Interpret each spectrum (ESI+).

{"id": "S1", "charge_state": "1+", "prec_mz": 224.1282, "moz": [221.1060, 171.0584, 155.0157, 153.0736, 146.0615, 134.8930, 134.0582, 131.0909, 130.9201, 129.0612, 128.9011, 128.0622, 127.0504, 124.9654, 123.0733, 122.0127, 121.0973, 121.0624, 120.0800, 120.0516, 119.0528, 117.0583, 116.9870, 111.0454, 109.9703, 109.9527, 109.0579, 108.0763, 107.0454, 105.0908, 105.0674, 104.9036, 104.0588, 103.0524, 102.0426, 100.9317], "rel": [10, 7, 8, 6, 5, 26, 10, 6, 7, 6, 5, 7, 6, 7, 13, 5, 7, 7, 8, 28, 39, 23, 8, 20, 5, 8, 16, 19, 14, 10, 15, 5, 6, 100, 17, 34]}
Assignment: Ion formula probably C12H18NO3+. Some main peaks are unassigned, so the spectrum may be mixed. tR 5.3 min.

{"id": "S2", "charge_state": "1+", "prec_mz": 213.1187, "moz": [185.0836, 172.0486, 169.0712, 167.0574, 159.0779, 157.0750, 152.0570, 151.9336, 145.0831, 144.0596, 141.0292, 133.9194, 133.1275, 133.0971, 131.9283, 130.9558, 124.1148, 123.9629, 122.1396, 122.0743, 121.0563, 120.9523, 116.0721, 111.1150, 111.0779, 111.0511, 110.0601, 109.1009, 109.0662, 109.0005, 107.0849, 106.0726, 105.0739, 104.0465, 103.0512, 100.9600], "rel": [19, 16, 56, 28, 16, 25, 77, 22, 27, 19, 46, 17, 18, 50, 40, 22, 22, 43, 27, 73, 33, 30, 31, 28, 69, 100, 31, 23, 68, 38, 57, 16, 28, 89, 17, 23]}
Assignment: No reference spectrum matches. No confident formula. tR 5.5 min.

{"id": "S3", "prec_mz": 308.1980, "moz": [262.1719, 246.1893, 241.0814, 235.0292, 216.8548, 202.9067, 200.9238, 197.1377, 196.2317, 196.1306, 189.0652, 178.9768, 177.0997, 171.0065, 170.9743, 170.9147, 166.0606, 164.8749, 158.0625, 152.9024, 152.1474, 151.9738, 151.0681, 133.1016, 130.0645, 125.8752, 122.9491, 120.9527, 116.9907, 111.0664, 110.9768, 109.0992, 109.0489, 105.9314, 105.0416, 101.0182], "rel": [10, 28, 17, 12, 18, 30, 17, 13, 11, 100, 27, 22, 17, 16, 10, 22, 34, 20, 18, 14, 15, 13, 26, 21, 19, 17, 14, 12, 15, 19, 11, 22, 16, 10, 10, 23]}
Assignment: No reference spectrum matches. No confident formula. Small ions: 133.1016 C10H13+. tR 5.3 min.

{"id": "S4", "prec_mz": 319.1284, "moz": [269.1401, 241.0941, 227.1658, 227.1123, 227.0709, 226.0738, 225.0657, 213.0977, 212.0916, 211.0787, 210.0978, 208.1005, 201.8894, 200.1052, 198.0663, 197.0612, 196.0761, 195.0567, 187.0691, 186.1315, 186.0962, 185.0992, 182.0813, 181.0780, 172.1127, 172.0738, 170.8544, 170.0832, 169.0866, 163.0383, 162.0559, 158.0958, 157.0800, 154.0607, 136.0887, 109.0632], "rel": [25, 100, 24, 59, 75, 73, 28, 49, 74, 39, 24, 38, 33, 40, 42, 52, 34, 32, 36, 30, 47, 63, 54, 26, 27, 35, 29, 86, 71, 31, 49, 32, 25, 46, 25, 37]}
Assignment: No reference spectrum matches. No confident formula. Small ions: 172.1127 C12H14N+, 169.0866 C9H13O3+. tR 5.3 min.

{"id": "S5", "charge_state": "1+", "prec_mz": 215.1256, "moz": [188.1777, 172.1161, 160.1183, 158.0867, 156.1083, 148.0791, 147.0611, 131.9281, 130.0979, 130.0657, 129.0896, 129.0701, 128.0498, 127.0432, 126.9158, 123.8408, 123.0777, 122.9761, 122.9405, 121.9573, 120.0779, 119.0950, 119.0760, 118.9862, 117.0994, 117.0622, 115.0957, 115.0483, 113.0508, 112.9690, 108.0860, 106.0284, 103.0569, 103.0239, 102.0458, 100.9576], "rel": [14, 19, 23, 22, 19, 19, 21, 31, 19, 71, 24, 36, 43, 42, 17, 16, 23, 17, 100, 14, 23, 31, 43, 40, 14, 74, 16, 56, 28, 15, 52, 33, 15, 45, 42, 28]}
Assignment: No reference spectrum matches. No confident formula. Small ions: 130.0979 C5H12N3O+. tR 5.3 min.

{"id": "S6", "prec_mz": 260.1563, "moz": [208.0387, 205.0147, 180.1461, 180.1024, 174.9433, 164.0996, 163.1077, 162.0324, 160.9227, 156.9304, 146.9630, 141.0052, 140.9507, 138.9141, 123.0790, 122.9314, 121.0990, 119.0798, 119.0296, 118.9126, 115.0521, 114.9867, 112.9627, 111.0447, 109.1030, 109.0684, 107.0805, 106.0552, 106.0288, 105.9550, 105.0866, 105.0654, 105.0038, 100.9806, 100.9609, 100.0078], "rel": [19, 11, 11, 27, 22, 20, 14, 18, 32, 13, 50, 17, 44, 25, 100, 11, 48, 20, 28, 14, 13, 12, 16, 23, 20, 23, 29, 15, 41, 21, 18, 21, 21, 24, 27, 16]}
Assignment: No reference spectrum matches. No confident formula. Small ions: 163.1077 C6H15N2O3+. tR 5.4 min.

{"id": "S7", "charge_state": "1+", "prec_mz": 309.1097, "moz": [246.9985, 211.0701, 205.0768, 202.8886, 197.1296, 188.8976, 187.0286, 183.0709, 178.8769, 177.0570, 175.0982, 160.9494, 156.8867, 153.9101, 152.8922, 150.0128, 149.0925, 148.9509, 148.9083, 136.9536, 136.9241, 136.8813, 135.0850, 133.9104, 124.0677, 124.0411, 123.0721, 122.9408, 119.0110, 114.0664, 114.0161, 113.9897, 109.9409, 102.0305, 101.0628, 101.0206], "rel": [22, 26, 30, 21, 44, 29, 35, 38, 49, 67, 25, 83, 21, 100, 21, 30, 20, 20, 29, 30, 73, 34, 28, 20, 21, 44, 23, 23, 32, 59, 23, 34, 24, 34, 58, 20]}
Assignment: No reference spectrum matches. No confident formula. Small ions: 114.0664 C4H8N3O+. tR 5.3 min.

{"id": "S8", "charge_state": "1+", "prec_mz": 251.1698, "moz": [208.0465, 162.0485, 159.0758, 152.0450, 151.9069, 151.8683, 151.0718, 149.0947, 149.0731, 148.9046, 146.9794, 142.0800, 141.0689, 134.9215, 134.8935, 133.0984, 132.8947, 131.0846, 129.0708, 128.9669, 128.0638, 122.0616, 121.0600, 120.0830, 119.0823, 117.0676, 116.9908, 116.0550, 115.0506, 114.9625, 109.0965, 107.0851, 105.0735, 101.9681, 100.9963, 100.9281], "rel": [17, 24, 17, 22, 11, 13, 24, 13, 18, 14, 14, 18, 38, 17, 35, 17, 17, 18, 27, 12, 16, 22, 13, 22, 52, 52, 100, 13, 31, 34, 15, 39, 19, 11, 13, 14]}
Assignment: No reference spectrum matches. No confident formula. tR 5.2 min.

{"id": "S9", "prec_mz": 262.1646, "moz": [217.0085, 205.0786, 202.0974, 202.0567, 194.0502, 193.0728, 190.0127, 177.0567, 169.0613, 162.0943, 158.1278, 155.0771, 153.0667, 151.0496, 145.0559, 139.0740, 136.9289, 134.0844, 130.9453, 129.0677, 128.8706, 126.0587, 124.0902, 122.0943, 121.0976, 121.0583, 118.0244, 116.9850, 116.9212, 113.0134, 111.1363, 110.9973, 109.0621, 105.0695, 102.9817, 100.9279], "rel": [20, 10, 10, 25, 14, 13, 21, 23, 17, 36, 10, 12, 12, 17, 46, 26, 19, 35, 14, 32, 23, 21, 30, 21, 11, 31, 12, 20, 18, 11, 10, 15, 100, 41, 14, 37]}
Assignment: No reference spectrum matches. No confident formula. tR 5.5 min.

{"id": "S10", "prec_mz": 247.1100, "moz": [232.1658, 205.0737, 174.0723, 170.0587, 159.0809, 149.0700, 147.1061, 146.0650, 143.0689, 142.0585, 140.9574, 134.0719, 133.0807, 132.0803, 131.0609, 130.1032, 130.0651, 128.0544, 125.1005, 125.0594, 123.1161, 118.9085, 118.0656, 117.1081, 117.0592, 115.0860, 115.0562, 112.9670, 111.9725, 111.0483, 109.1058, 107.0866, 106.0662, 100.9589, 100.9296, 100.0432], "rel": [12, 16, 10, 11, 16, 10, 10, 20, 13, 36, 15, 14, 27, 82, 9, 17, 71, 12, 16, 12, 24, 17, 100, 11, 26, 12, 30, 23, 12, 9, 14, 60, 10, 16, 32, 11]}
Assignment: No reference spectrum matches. No confident formula. Small ions: 131.0609 C8H7N2+, 125.0594 C7H9O2+, 118.0656 C8H8N+. tR 5.2 min.

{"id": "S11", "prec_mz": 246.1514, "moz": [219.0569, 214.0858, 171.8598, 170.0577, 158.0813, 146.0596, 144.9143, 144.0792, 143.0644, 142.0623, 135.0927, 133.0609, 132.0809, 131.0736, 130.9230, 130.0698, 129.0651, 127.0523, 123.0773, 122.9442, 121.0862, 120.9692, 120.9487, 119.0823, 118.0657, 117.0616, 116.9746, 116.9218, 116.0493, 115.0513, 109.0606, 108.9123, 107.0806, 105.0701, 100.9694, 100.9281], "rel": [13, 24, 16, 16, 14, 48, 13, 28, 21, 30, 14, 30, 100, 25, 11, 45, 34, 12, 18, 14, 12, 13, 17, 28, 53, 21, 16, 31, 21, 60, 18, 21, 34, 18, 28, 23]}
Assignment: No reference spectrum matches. No confident formula. tR 5.2 min.

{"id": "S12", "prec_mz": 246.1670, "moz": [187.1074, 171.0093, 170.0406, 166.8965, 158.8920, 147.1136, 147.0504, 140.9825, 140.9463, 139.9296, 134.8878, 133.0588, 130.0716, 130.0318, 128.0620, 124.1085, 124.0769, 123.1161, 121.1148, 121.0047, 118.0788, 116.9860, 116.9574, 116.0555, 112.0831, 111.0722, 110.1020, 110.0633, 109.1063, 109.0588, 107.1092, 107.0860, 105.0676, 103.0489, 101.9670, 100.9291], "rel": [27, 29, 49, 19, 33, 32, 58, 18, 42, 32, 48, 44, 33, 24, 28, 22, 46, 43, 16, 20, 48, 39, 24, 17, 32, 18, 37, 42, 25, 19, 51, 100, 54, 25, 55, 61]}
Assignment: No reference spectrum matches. No confident formula. tR 5.5 min.

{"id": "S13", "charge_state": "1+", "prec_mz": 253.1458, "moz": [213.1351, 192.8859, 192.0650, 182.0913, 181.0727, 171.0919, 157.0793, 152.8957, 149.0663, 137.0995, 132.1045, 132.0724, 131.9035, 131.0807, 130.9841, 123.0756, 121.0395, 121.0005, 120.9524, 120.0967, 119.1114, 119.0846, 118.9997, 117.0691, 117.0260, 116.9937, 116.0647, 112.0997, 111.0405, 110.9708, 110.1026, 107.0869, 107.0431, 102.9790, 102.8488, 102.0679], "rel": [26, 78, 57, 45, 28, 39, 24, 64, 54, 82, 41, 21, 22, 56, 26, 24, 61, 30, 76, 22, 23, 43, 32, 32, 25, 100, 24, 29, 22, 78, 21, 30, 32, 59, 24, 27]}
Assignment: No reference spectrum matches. No confident formula. Precursor loses C6H10O4 to 107.0869. Small ions: 171.0919 C11H11N2+. tR 5.4 min.

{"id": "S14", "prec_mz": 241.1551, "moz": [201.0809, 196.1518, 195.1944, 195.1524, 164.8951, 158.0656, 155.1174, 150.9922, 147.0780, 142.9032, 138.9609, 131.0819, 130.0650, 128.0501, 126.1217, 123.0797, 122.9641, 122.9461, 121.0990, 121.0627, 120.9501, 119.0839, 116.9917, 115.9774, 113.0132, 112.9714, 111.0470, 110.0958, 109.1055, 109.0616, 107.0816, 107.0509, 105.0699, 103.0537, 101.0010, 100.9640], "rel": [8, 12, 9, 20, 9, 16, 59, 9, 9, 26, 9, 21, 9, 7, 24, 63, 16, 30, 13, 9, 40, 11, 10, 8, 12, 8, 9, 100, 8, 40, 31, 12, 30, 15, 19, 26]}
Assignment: Ion formula probably C12H21N2O3+. This scan alone may not settle the call. tR 5.6 min.
Peaks: 103.0537: C8H7+ loss of C4H14N2O3; 105.0699: C8H9+ loss of C4H12N2O3; 107.0816: C3H11N2O2+ loss of C9H10O; 109.0616: C2H9N2O3+ loss of C10H12; 110.0958: C7H12N+ loss of C5H9NO3; 128.0501: C9H6N+ loss of C3H15NO3; 130.0650: C9H8N+ loss of C3H13NO3; 131.0819: C5H11N2O2+ loss of C7H10O; 155.1174: C8H15N2O+ loss of C4H6O2

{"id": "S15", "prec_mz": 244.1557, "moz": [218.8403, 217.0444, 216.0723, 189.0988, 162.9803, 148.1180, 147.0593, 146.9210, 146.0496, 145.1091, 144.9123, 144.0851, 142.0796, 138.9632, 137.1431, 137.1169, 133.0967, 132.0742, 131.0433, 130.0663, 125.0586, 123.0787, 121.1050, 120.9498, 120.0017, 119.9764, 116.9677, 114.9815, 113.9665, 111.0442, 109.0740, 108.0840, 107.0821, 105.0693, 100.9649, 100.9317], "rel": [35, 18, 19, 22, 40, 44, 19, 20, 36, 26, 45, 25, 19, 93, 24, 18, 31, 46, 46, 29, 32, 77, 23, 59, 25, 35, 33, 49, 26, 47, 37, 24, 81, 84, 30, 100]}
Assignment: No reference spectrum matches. No confident formula. Small ions: 111.0442 C6H7O2+, 107.0821 C3H11N2O2+. tR 5.4 min.

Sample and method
Listed for the study as a whole: rat, mouse
Mass spectrometer: 6530 QTOF/MS
Preparation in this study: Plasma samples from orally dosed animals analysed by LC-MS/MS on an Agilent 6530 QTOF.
This injection: time: 2 h; material: plasma
Study: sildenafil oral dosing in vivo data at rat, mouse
Tags: sildenafil, in vivo, oral dosing, rat, mouse
MassIVE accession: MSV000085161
